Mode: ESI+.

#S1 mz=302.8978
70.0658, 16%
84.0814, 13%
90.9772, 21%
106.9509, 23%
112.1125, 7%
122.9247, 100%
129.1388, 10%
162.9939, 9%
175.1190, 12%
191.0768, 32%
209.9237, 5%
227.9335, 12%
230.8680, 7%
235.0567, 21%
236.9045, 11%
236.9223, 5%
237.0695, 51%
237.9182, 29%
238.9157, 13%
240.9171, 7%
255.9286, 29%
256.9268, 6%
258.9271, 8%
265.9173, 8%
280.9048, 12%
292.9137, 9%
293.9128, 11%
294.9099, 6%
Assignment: Likely inorganic or metal-containing ion. Estimated probability 0.80. Eluted at 0.2 min.

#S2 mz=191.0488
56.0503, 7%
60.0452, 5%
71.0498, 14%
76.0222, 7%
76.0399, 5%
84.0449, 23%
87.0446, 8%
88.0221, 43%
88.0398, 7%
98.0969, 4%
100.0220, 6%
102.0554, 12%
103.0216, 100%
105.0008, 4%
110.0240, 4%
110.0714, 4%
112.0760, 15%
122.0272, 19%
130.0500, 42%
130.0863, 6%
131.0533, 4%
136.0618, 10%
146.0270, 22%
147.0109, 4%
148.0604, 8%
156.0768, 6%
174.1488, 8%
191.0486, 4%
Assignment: C6H11N2O3S+; most likely C6H10N2O3S as [M+H]+. No structure assigned. Estimated probability 0.75. Eluted at 0.3 min.
Annotated peaks: m/z 56.0503 C3H6N+; m/z 60.0452 C2H6NO+; m/z 71.0498 C4H7O+; m/z 76.0222 C2H6NS+; m/z 76.0399 C2H6NO2+; m/z 84.0449 C4H6NO+; m/z 87.0446 C4H7O2+; m/z 88.0221 C3H6NS+; m/z 88.0398 C3H6NO2+; m/z 100.0220 C4H6NS+ loss of C2H5NO3; m/z 102.0554 C4H8NO2+ loss of C2H3NOS; m/z 103.0216 C4H7OS+ loss of C2H4N2O2; m/z 110.0240 C5H4NO2+ loss of CH7NOS; m/z 112.0760 C6H10NO+ loss of HNO2S; m/z 122.0272 C3H8NO2S+ loss of C3H3NO; m/z 130.0500 C5H8NO3+ loss of CH3NS; m/z 146.0270 C5H8NO2S+ loss of CH3NO; m/z 191.0486 C6H11N2O3S+ precursor
Ranked candidates for C6H10N2O3S [M+H]+: 2-[[(4R)-1,3-thiazolidine-4-carbonyl]amino]acetic acid, O=C(O)CNC(=O)C1CSCN1 (in silico): 0.11; other: 0.89

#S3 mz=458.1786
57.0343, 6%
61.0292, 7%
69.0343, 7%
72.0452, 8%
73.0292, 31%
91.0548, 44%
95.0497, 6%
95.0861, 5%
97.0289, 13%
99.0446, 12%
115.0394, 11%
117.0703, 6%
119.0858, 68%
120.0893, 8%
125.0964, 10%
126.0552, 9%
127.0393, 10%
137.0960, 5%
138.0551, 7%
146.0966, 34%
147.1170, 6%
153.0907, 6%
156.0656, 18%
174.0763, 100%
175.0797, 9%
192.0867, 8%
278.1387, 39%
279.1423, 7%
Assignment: Candidate ion formulas, none certain: C22H29NNaO8+ (score 0.20, explains 77%). Small ions: 174.0763 C7H12NO4+, 156.0656 C7H10NO3+, 147.1170 C11H15+, 146.0966 C10H12N+, 138.0551 C7H8NO2+, 137.0960 C9H13O+, 127.0393 C6H7O3+, 126.0552 C6H8NO2+, 125.0964 C8H13O+, 119.0858 C9H11+, 117.0703 C9H9+, 115.0394 C5H7O3+, 99.0446 C5H7O2+, 97.0289 C5H5O2+, 95.0861 C7H11+, 95.0497 C6H7O+, 91.0548 C7H7+. Commonly read as 91.0548 (benzyl or tropylium), though other structures fit. Eluted at 3.6 min.

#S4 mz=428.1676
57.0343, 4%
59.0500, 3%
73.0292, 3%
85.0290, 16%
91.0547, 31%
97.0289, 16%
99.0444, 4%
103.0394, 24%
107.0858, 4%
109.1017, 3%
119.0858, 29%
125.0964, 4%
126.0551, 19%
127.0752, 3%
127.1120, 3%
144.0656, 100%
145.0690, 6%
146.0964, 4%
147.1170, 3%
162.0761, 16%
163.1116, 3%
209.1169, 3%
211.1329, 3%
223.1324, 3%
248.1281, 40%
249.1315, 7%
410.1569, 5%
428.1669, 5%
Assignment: Candidate ion formulas, none certain: C21H27NNaO7+ (score 0.41, explains 82%); C19H30N3O4S2+ (score 0.08, explains 91%). Small ions: 144.0656 C6H10NO3+, 126.0551 C6H8NO2+, 119.0858 C9H11+, 103.0394 C4H7O3+, 97.0289 C5H5O2+, 91.0547 C7H7+, 85.0290 C4H5O2+. Commonly read as 91.0547 (benzyl or tropylium), though other structures fit. Eluted at 3.8 min.

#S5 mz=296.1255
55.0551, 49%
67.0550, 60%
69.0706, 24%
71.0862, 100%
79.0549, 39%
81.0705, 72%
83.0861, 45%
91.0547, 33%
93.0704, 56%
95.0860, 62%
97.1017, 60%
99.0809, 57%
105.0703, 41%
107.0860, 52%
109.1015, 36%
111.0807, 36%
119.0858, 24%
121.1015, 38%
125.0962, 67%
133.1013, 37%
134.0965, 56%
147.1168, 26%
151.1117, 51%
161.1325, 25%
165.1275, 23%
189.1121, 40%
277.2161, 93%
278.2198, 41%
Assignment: Small ions: 165.1275 C11H17O+, 161.1325 C12H17+, 151.1117 C10H15O+, 147.1168 C11H15+, 134.0965 C9H12N+, 133.1013 C10H13+, 125.0962 C8H13O+, 121.1015 C9H13+, 119.0858 C9H11+, 111.0807 C7H11O+, 109.1015 C8H13+, 107.0860 C8H11+, 105.0703 C8H9+, 99.0809 C6H11O+, 97.1017 C7H13+, 95.0860 C7H11+, 93.0704 C7H9+, 91.0547 C7H7+, 83.0861 C6H11+, 81.0705 C6H9+, 79.0549 C6H7+. Commonly read as 91.0547 (benzyl or tropylium), though other structures fit. Eluted at 3.8 min.

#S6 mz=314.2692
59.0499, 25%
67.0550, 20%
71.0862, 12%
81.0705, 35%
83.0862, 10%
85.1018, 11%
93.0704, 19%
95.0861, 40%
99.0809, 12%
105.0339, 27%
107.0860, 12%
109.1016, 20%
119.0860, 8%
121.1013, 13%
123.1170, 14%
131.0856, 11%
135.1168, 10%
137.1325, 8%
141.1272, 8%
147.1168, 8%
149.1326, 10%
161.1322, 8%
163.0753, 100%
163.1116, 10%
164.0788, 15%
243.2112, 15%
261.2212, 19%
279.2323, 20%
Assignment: Composition C18H36NO3+; not identified further. Estimated probability 1.00. Eluted at 4.2 min.
Annotated peaks: m/z 59.0499 C3H7O+; m/z 67.0550 C5H7+; m/z 71.0862 C5H11+; m/z 81.0705 C6H9+; m/z 83.0862 C6H11+; m/z 85.1018 C6H13+; m/z 93.0704 C7H9+; m/z 95.0861 C7H11+; m/z 99.0809 C6H11O+; m/z 105.0339 C7H5O+; m/z 107.0860 C8H11+; m/z 109.1016 C8H13+; m/z 119.0860 C9H11+; m/z 121.1013 C9H13+; m/z 123.1170 C9H15+; m/z 131.0856 C10H11+; m/z 135.1168 C10H15+; m/z 137.1325 C10H17+; m/z 141.1272 C9H17O+; m/z 147.1168 C11H15+; m/z 149.1326 C11H17+; m/z 161.1322 C12H17+; m/z 163.1116 C11H15O+; m/z 243.2112 C18H27+ loss of H9NO3; m/z 261.2212 C18H29O+ loss of 2 H2O + NH3; m/z 279.2323 C18H31O2+ loss of H2O + NH3

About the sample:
Organism or sample type: Homo sapiens
Mass spectrometer: Q Exactive
Study design: Untargeted LC-MS metabolomics of post-mortem brain tissue from a large cohort of older adults.
Material: brain tissue
Project: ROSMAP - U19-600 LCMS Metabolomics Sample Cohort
